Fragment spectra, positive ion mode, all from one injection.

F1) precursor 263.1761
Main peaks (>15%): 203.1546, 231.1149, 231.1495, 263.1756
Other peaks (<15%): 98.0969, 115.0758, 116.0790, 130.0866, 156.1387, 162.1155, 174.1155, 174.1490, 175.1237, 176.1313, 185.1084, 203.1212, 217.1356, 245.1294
Candidate ion formulas, none certain: C15H23N2O2+ 0.75. If C15H23N2O2+: fragments: 231.1495 C14H19N2O+, 203.1546 C13H19N2+, 174.1490 C9H20NO2+, 156.1387 C9H18NO+, 130.0866 C6H12NO2+. Retention time: 0.7 min.

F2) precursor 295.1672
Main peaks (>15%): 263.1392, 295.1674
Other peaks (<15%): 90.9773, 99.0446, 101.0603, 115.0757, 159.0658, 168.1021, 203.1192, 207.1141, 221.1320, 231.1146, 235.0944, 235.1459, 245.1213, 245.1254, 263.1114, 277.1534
Small ions: 115.0757 C6H11O2+, 101.0603 C5H9O2+, 99.0446 C5H7O2+. Retention time: 0.6 min.

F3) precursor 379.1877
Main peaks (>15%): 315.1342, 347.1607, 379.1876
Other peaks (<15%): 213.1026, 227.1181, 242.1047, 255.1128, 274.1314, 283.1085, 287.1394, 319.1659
Ion C19H27N2O6+, likely [M+H]+ of C19H26N2O6; structure open. Confidence 0.88. Retention time: 0.6 min.
Peak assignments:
m/z 379.1876 C19H27N2O6+ (precursor)
m/z 347.1607 C18H23N2O5+ loss of CH4O
m/z 315.1342 C17H19N2O4+ loss of C2H8O2
m/z 287.1394 C16H19N2O3+ loss of C3H8O3

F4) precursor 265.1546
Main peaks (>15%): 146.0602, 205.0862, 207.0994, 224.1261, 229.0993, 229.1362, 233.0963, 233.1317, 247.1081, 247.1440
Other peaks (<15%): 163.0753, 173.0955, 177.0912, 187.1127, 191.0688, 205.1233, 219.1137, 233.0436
Losses from the precursor: C2H6O to 219.1137. Retention time: 0.7 min.

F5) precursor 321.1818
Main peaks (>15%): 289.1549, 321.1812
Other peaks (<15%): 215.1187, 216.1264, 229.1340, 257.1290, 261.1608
Best ion formula, uncertain: C17H25N2O4+. Confidence 0.74. Retention time: 0.7 min.
Peak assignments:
m/z 321.1812 C17H25N2O4+ (precursor)
m/z 289.1549 C16H21N2O3+ loss of CH4O
m/z 261.1608 C15H21N2O2+ loss of C2H4O2
m/z 257.1290 C15H17N2O2+ loss of C2H8O2
m/z 229.1340 C14H17N2O+ loss of C3H8O3

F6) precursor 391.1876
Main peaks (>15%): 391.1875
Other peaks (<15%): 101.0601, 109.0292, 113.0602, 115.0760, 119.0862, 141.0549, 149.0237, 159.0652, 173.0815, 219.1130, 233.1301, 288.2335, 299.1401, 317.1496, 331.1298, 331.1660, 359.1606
Small ions: 119.0862 C9H11+, 115.0760 C6H11O2+, 113.0602 C6H9O2+, 109.0292 C6H5O2+, 101.0601 C5H9O2+. Retention time: 0.6 min.

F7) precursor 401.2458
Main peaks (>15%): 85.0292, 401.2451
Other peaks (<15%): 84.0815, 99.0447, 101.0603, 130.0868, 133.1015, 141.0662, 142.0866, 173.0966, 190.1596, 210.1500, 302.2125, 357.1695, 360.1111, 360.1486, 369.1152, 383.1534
Small ions: 141.0662 C6H9N2O2+, 133.1015 C10H13+, 130.0868 C6H12NO2+, 101.0603 C5H9O2+, 99.0447 C5H7O2+, 85.0292 C4H5O2+, 84.0815 C5H10N+. Commonly read as 84.0815 (lysine or pipecolate immonium), though other structures fit. Retention time: 0.7 min.

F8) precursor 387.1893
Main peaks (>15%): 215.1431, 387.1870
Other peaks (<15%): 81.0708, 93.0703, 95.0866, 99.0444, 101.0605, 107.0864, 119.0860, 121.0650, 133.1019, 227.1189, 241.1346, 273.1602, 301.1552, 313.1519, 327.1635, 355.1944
Small ions: 133.1019 C10H13+, 119.0860 C9H11+, 107.0864 C8H11+, 101.0605 C5H9O2+, 99.0444 C5H7O2+, 95.0866 C7H11+, 93.0703 C7H9+, 81.0708 C6H9+. Retention time: 0.7 min.

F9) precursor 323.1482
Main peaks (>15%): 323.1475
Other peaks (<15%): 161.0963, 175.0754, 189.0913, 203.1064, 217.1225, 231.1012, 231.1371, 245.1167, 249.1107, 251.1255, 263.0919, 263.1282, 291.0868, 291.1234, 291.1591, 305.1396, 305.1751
Losses from the precursor: H2O to 305.1396, CH4O to 291.1234, C2H4O2 to 263.1282, C6H10O5 to 161.0963. Retention time: 0.7 min.

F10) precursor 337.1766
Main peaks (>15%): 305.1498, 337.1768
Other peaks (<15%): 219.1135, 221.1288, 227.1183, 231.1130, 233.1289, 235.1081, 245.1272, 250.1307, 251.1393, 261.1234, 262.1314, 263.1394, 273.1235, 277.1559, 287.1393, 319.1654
The ion is C17H25N2O5+. Confidence 0.96. Retention time: 0.7 min.
Peak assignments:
m/z 337.1768 C17H25N2O5+ (precursor)
m/z 287.1393 C16H19N2O3+ loss of CH6O2
m/z 277.1559 C15H21N2O3+ loss of C2H4O2
m/z 263.1394 C14H19N2O3+ loss of C3H6O2
m/z 262.1314 C14H18N2O3+•
m/z 251.1393 C13H19N2O3+ loss of C4H6O2
m/z 235.1081 C12H15N2O3+
m/z 233.1289 C13H17N2O2+
m/z 231.1130 C13H15N2O2+
m/z 221.1288 C12H17N2O2+
m/z 219.1135 C12H15N2O2+

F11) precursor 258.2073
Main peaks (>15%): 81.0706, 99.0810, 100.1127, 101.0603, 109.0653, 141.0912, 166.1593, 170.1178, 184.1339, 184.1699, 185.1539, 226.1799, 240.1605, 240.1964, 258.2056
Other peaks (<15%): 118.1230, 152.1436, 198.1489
Candidate ion formulas, none certain: C14H28NO3+ 0.79. Top candidate: [M+H]+ of C14H27NO3. If C14H28NO3+: fragments: 240.1964 C14H26NO2+, 198.1489 C11H20NO2+, 185.1539 C11H21O2+, 184.1699 C11H22NO+, 184.1339 C10H18NO2+, 170.1178 C9H16NO2+, 166.1593 C11H20N+, 152.1436 C10H18N+, 141.0912 C8H13O2+, 118.1230 C6H16NO+, 109.0653 C7H9O+, 101.0603 C5H9O2+, 100.1127 C6H14N+, 99.0810 C6H11O+, 81.0706 C6H9+. Retention time: 0.7 min.

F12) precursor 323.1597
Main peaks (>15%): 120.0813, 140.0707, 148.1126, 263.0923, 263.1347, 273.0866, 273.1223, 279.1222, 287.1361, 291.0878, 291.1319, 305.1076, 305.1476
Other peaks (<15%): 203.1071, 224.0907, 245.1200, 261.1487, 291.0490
Losses from the precursor: C8H13NO5 to 120.0813. Small ions: 148.1126 C10H14N+, 120.0813 C8H10N+. Commonly read as 120.0813 (phenylalanine immonium), though other structures fit. Retention time: 0.7 min.

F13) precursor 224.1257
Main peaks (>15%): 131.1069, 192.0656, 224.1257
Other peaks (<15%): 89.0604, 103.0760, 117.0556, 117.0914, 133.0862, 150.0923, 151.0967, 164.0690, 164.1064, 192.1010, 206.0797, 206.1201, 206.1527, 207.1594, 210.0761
Best ion formula, uncertain: C10H19NNaO3+. Another ion of the same compound would help confirm this. Confidence 0.82. Retention time: 0.7 min.
Peak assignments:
m/z 224.1257 C10H19NNaO3+ (precursor)
m/z 192.1010 C9H15NNaO2+ loss of CH4O
m/z 164.1064 C8H15NNaO+ loss of C2H4O2
m/z 164.0690 C7H11NNaO2+ loss of C3H8O
m/z 150.0923 C9H12NO+ loss of CH7NaO2
m/z 133.0862 C6H13O3+ loss of C4H6NNa
m/z 131.1069 C7H15O2+ loss of C3H4NNaO
m/z 117.0914 C6H13O2+
m/z 117.0556 C5H9O3+
m/z 103.0760 C5H11O2+
m/z 89.0604 C4H9O2+

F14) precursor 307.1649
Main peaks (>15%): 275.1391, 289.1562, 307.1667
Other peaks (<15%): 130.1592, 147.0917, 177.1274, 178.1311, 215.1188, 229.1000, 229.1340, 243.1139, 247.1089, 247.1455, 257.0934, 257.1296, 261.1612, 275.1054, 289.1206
Ion C16H23N2O4+, likely [M+H]+ of C16H22N2O4; structure open. Confidence 0.84. Retention time: 0.7 min.
Peak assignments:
m/z 307.1667 C16H23N2O4+ (precursor)
m/z 289.1562 C16H21N2O3+ loss of H2O
m/z 261.1612 C15H21N2O2+ loss of CH2O2
m/z 257.1296 C15H17N2O2+ loss of CH6O2
m/z 247.1455 C14H19N2O2+ loss of C2H4O2
m/z 247.1089 C13H15N2O3+ loss of C3H8O
m/z 243.1139 C14H15N2O2+ loss of C2H8O2
m/z 229.1340 C14H17N2O+ loss of C2H6O3
m/z 215.1188 C13H15N2O+ loss of C3H8O3
m/z 177.1274 C12H17O+
m/z 147.0917 C9H11N2+

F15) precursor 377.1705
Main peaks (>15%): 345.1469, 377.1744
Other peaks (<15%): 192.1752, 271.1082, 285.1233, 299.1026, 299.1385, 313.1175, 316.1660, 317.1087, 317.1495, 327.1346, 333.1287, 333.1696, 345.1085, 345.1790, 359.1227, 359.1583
Losses from the precursor: CH4O to 345.1469. Candidate ion formulas, none certain: C19H25N2O6+ 0.80. Top candidate: [M+H]+ of C19H24N2O6. If C19H25N2O6+: main product ions: 345.1469 C18H21N2O5+, 327.1346 C18H19N2O4+, 271.1082 C15H15N2O3+, 192.1752 C13H22N+. Retention time: 0.7 min.

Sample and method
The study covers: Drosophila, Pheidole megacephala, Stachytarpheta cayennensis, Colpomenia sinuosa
Mass spectrometer: Q Exactive
Extract: methanol (100%)
Latitude and longitude as deposited: 21.62 N, 158.01 W
Material: seawater dissolved organic matter
Method: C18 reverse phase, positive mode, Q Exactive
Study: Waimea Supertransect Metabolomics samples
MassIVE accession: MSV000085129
